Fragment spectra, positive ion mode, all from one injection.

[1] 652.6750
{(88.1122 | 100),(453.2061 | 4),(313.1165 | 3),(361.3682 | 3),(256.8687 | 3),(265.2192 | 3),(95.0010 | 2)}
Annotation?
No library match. Ranked ion formulas (unconfirmed): C46H86N+ (50% of fragment height). By mass alone: 88.1122 C5H14N+.

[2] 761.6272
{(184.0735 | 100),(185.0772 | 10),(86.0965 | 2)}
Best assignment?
Likely the lipid PC O-35:1 (C43H86NO7P, [M+H]+). What was isolated is the M+1 isotope of that ion.

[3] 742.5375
{(164.0086 | 100) <C2H8NNaO4P+>,(528.7786 | 44),(601.5150 | 25) <C37H70NaO4+>,(120.9665 | 24),(579.5298 | 23),(339.2895 | 23) <C21H39O3+>,(699.4922 | 13) <C37H73NaO8P+ loss of C2H5N>,(116.0238 | 11)}
Identity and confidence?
Tentatively the lipid PE 34:0 (C39H78NO8P, [M+Na]+).

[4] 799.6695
{(184.0735 | 100) <C5H15NO4P+>,(86.0965 | 2)}
Best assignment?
[M+H]+ of SM 41:2;O2, C46H91N2O6P.

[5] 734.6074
{(184.0736 | 100) <C5H15NO4P+>,(734.6079 | 4) <C41H85NO7P+ precursor>,(86.0964 | 2)}
What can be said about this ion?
Likely formula C41H84NO7P ([M+H]+, ion C41H85NO7P+). Likely class: Glycerophospholipids.

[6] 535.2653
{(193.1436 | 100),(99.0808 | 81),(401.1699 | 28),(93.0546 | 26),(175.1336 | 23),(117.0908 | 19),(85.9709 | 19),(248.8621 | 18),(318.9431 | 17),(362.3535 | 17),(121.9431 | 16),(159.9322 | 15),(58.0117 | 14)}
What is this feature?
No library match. Ranked ion formulas (unconfirmed): C27H39N2O9+ (58% of fragment height). By mass alone: 99.0808 C6H11O+, 93.0546 C3H9O3+.

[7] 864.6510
{(184.0735 | 100) <C5H15NO4P+>,(524.8152 | 2),(209.1666 | 2),(380.3582 | 2)}
What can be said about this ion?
Likely formula C50H90NO8P ([M+H]+, ion C50H91NO8P+).

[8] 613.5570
{(307.2993 | 100) <C21H39O+>,(121.1008 | 26) <C9H13+>,(81.0700 | 25) <C6H9+>,(109.1017 | 18) <C8H13+>,(57.0704 | 17) <C4H9+>,(87.8958 | 17)}
What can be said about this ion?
Best ion formula, uncertain: C41H73O3+.

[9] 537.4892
{(537.4877 | 100) <C34H65O4+ precursor>,(71.0856 | 63) <C5H11+>,(57.0703 | 58) <C4H9+>,(85.1014 | 25) <C6H13+>,(331.2780 | 13),(95.0859 | 13) <C7H11+>,(342.3899 | 13),(90.1014 | 13),(306.6895 | 12),(118.1431 | 12),(62.9655 | 10)}
Which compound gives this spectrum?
Best ion formula, uncertain: C34H65O4+.

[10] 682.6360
{(664.6229 | 100) <C42H82NO4+ loss of H2O>,(282.2788 | 94) <C18H36NO+>,(60.0446 | 30) <C2H6NO+>,(356.2632 | 23),(264.2688 | 23) <C18H34N+>,(367.8623 | 21),(595.6078 | 19),(279.1969 | 19) <C17H27O3+>,(516.3176 | 18),(72.0282 | 17),(95.9002 | 16),(384.1437 | 16),(65.9503 | 15),(58.9194 | 14),(66.9116 | 14)}
What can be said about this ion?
Likely the lipid Cer 42:1;O4 (C42H83NO5, [M+H]+).

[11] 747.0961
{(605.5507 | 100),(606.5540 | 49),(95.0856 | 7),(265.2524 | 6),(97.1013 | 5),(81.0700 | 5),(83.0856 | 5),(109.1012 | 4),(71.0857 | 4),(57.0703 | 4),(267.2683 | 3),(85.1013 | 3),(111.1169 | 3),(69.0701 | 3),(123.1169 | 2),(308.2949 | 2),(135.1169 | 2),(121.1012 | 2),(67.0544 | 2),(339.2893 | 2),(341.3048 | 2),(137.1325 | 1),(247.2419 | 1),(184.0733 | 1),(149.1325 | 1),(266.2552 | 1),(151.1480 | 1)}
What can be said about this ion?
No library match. No formula scored well. By mass alone: 97.1013 C7H13+, 95.0856 C7H11+.

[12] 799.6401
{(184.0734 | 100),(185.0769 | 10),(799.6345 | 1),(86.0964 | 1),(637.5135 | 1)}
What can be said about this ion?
[M+H]+ of PC O-38:3, C46H88NO7P. What was isolated is the M+1 isotope of that ion.

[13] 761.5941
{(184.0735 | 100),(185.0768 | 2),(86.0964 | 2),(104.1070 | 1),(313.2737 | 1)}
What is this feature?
Likely the lipid PC 34:1 (C42H82NO8P, [M+H]+). What was isolated is the M+1 isotope of that ion.

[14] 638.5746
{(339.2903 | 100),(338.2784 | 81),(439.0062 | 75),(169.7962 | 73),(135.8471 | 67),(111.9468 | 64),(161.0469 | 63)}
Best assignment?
Best ion formula, uncertain: C39H76NO5+. Some main peaks are unassigned, so the spectrum may be mixed.

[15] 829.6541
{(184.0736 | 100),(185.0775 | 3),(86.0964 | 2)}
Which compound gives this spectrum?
Best ion formula, uncertain: C47H91NO8P+.

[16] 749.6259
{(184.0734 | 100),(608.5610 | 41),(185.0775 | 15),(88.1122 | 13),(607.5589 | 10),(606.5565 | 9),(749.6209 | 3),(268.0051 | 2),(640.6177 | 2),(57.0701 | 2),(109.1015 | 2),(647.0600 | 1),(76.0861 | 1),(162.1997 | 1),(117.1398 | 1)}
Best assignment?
Likely the lipid PE O-37:0 (C42H86NO7P, [M+H]+). What was isolated is the M+1 isotope of that ion.

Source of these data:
Organism or sample type: Homo sapiens
Mass spectrometer: Thermo Q Exactive Orbitrap
Preparation in this study: Monophasic extraction from cell plates with butanol-methanol 1:1; reversed-phase Acquity CSH C18 (100 x 2.1 mm, 1.7 um) LC, Thermo Q Exactive Orbitrap, positive mode.
Extract: butanol-methanol 1:1
Strain: 22Rv1
Material: prostate cancer cells
Genotype: wild type control
This injection: condition: 22rv1_CTL
Data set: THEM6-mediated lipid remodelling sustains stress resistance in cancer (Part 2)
